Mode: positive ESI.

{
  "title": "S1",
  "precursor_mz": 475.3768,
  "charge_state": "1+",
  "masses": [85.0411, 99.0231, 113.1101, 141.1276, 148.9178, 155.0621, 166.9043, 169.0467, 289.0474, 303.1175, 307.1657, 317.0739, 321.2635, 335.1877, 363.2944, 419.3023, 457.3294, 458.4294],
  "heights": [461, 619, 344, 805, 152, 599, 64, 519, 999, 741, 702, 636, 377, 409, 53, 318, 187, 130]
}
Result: Best ion formula, uncertain: C30H51O4+. Some main peaks are unassigned, so the spectrum may be mixed. Retention time: 50.8 min.

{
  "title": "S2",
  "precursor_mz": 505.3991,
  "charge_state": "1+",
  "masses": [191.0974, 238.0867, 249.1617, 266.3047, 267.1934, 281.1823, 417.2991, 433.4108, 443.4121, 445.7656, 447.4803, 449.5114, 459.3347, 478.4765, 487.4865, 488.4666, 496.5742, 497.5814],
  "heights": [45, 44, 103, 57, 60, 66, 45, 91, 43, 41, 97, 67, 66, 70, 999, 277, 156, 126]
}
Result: Best ion formula, uncertain: C30H53N2O4+. This scan alone may not settle the call. Retention time: 51.4 min.

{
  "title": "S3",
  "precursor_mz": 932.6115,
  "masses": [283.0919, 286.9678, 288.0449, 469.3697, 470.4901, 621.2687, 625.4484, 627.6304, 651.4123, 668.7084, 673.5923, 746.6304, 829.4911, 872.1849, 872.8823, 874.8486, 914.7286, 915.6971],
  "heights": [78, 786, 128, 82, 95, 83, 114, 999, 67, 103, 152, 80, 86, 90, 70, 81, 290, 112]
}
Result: Best ion formula, uncertain: C49H89NO13P+. The selected precursor is its M+2 isotope peak. (p = 0.66). Retention time: 50.6 min.

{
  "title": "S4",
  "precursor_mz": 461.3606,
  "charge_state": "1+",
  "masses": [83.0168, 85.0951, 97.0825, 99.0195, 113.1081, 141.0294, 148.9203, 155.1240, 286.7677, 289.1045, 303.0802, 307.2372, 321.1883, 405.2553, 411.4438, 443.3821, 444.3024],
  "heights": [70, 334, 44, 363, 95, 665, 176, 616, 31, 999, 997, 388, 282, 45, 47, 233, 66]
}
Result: Best ion formula, uncertain: C29H49O4+. This scan alone may not settle the call. Some main peaks are unassigned, so the spectrum may be mixed. Retention time: 52.0 min.

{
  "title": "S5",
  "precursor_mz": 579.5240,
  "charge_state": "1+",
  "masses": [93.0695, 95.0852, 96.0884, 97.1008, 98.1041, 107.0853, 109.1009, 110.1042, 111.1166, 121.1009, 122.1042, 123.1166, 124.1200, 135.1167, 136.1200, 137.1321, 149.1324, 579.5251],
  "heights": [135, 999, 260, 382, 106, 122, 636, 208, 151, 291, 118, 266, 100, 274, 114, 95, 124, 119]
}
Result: By mass alone: 149.1324 C11H17+, 137.1321 C10H17+, 135.1167 C10H15+, 123.1166 C9H15+, 121.1009 C9H13+, 111.1166 C8H15+, 109.1009 C8H13+, 107.0853 C8H11+, 97.1008 C7H13+, 95.0852 C7H11+, 93.0695 C7H9+. Candidate ion formulas, none certain: C39H67N2O+, score 0.15. Retention time: 49.7 min.

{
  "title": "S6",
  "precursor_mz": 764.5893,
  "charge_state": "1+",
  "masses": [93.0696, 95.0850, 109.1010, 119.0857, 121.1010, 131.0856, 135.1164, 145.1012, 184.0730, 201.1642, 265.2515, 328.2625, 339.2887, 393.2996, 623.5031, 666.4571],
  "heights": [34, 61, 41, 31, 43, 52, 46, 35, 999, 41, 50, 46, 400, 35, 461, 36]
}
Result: By mass alone: 131.0856 C10H11+, 95.0850 C7H11+. Retention time: 52.0 min.

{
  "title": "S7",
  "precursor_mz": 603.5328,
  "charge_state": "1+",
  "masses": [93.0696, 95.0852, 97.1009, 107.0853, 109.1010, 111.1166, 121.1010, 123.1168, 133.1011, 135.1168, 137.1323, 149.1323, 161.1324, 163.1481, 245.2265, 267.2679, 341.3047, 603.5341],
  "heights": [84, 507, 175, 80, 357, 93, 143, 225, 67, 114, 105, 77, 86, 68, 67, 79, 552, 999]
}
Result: Likely formula C39H72O5 ([M+H-H2O]+, ion C39H71O4+). Likely class: Glycerolipids. (p = 0.90). Retention time: 51.1 min.
Fragment ions: 93.0696: C7H9+ | 95.0852: C7H11+ | 97.1009: C7H13+ | 107.0853: C8H11+ | 109.1010: C8H13+ | 111.1166: C8H15+ | 121.1010: C9H13+ | 123.1168: C9H15+ | 133.1011: C10H13+ | 135.1168: C10H15+ | 137.1323: C10H17+ | 149.1323: C11H17+ | 161.1324: C12H17+ | 163.1481: C12H19+ | 245.2265: C18H29+ | 267.2679: C18H35O+ | 341.3047: C21H41O3+ | 603.5341: C39H71O4+ precursor

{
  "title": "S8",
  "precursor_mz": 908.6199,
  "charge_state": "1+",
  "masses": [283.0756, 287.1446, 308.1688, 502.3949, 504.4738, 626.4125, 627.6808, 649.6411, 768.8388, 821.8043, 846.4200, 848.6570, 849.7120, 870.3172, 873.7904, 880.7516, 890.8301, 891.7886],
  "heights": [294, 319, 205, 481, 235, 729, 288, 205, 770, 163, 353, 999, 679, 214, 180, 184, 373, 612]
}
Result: Best ion formula, uncertain: C47H91NO13P+. This scan alone may not settle the call. Some main peaks are unassigned, so the spectrum may be mixed. Retention time: 54.4 min.

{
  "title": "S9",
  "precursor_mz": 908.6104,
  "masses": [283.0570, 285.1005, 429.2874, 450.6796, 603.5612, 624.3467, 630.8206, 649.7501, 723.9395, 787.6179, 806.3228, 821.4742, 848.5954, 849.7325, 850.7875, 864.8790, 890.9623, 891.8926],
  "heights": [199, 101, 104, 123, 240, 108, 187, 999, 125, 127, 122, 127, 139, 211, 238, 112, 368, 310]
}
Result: Best ion formula, uncertain: C47H89NO13P+. The selected precursor is its M+2 isotope peak. Retention time: 51.6 min.

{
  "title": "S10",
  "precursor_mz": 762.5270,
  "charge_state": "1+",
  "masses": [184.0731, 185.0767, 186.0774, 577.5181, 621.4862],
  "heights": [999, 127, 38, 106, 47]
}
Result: Likely formula C40H76NO10P ([M+H]+, ion C40H77NO10P+). Likely class: Glycerophospholipids. (p = 0.96). Retention time: 49.7 min.
Fragment ions: 184.0731: C5H15NO4P+ | 577.5181: C37H69O4+ | 621.4862: C34H70O7P+

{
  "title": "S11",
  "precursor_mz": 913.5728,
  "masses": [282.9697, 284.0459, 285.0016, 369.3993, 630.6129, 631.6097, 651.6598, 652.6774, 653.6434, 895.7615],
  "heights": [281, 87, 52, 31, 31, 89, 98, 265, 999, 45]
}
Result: Best ion formula, uncertain: C47H87NaO13P+. This scan alone may not settle the call. (p = 0.70). Retention time: 52.0 min.
Fragment ions: 653.6434: C42H85O4+

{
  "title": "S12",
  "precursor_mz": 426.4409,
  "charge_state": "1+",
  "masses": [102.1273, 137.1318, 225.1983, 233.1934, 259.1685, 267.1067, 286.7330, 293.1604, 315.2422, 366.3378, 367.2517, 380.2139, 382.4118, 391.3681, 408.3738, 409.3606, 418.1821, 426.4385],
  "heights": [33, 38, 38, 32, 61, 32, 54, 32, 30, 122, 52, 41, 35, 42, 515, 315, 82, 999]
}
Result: By mass alone: 137.1318 C10H17+, 102.1273 C6H16N+. Retention time: 54.3 min.

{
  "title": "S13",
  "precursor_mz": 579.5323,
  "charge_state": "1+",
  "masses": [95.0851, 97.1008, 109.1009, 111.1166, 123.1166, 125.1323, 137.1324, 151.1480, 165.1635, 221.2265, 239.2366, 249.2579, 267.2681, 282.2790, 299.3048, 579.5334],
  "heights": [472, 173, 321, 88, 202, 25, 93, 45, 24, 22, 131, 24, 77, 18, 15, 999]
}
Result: Best ion formula, uncertain: C37H71O4+. Retention time: 52.3 min.
Fragment ions: 95.0851: C7H11+ | 97.1008: C7H13+ | 109.1009: C8H13+ | 111.1166: C8H15+ | 123.1166: C9H15+ | 125.1323: C9H17+ | 137.1324: C10H17+ | 151.1480: C11H19+ | 165.1635: C12H21+ | 221.2265: C16H29+ | 239.2366: C16H31O+ | 249.2579: C18H33+ | 267.2681: C18H35O+ | 579.5334: C37H71O4+ precursor

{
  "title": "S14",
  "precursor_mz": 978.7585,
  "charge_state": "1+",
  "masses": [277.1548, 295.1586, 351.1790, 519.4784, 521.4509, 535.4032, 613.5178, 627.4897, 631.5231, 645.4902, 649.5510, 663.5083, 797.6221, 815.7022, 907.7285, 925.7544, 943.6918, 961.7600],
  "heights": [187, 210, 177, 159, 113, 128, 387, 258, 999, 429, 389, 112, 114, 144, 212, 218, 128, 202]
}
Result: Best ion formula, uncertain: C57H104NO11+. This scan alone may not settle the call. Retention time: 49.6 min.

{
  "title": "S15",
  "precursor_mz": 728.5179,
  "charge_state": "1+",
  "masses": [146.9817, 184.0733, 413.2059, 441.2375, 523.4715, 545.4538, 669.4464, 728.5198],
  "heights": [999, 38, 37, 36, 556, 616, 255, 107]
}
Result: Likely formula C38H76NO8P ([M+Na]+, ion C38H76NNaO8P+). Likely class: Glycerophospholipids. (p = 0.90). Retention time: 52.0 min.
Fragment ions: 146.9817: C2H5NaO4P+ | 523.4715: C33H63O4+ | 669.4464: C35H67NaO8P+ | 728.5198: C38H76NNaO8P+ precursor

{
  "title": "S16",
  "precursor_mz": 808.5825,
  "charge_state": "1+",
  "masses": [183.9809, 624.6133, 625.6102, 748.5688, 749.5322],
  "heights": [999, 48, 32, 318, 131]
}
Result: Best ion formula, uncertain: C46H83NO8P+. This scan alone may not settle the call. Retention time: 54.2 min.

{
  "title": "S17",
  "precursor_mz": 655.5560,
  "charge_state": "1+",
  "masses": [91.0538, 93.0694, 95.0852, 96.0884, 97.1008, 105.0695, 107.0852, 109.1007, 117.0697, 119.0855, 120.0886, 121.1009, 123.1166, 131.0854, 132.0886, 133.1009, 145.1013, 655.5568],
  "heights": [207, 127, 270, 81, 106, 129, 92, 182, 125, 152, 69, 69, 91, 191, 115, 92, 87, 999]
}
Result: By mass alone: 145.1013 C11H13+, 133.1009 C10H13+, 131.0854 C10H11+, 123.1166 C9H15+, 121.1009 C9H13+, 119.0855 C9H11+, 117.0697 C9H9+, 109.1007 C8H13+, 107.0852 C8H11+, 105.0695 C8H9+, 97.1008 C7H13+, 95.0852 C7H11+, 93.0694 C7H9+, 91.0538 C7H7+. Often a marker: 91.0538 (benzyl or tropylium); isomers are possible. Retention time: 50.6 min.

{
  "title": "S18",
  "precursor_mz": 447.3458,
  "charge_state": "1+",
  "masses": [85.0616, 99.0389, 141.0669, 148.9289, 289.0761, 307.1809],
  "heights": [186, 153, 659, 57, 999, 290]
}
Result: Best ion formula, uncertain: C28H47O4+. Some main peaks are unassigned, so the spectrum may be mixed. Retention time: 51.7 min.

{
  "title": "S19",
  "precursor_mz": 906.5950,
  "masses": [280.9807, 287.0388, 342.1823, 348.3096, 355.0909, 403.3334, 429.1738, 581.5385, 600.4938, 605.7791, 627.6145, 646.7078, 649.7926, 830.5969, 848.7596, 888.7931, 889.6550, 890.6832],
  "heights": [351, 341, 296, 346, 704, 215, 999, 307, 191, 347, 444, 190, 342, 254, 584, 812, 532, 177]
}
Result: Best ion formula, uncertain: C47H87NO13P+. The selected precursor is its M+2 isotope peak. (p = 0.63). Retention time: 50.0 min.

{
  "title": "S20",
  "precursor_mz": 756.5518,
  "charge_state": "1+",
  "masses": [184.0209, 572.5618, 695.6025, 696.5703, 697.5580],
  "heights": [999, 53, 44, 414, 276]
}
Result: Best ion formula, uncertain: C42H79NO8P+. Retention time: 52.0 min.

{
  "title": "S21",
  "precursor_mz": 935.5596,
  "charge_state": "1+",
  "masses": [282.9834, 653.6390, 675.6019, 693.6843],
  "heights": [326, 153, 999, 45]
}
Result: A weak lead: PI 40:5, C49H85O13P, [M+Na]+. This scan alone may not settle the call. (p = 0.67). Retention time: 50.6 min.
Fragment ions: 675.6019: C45H80NaO2+

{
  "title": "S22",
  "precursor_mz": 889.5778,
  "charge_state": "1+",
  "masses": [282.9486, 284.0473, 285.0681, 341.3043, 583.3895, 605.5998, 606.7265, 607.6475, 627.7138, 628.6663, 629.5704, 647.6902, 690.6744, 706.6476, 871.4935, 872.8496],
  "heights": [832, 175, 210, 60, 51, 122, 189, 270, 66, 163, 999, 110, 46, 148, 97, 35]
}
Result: Best ion formula, uncertain: C47H86O13P+. Another ion of the same compound would help confirm this. (p = 0.65). Retention time: 52.7 min.
Fragment ions: 282.9486: C6H4O11P+ | 285.0681: C16H14O3P+ | 341.3043: C21H41O3+ | 605.5998: C44H77+ | 629.5704: C38H77O6+

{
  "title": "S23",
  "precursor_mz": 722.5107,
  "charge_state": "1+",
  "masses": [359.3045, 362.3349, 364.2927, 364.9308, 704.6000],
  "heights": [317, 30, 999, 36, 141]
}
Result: The ion is C41H73NO7P+. This scan alone may not settle the call. Some main peaks are unassigned, so the spectrum may be mixed. Retention time: 53.3 min.

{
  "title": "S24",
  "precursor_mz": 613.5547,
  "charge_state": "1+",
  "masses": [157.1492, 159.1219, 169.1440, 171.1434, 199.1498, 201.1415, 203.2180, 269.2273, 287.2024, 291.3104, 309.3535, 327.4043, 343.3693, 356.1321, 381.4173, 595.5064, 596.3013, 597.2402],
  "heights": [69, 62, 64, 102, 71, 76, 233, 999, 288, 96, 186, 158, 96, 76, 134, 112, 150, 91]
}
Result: Best ion formula, uncertain: C41H73O3+. Retention time: 52.4 min.

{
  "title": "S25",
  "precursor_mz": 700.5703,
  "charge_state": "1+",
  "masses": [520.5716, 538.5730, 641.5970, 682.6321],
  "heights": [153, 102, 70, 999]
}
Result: Best ion formula, uncertain: C40H78NO8+. Some main peaks are unassigned, so the spectrum may be mixed. Retention time: 52.5 min.

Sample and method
Species: Homo sapiens
Instrument: LTQ Orbitrap Velos
Preparation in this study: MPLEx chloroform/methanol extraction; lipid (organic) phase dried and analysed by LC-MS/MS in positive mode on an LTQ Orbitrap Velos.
Sample metadata: material: Calu-3 2B4 cells; time: 7 hours; treatment: MERS-CoV delta4b mutant infection; method: lipidomics, positive mode
Project: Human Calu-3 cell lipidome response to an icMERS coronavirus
